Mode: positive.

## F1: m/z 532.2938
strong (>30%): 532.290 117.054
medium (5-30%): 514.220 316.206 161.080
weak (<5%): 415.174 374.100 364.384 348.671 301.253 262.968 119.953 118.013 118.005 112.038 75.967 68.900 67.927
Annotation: Small ions: 117.054 C5H9O3+, 112.038 C5H6NO2+. Observed at 5.0 min.

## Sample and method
Acquired on: Q Exactive
Study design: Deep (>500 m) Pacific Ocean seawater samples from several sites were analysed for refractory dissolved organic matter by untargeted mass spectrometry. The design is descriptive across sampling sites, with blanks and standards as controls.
Run type: standard
Project: Refractory Dissolved Organic Matter Project - Lab
Repository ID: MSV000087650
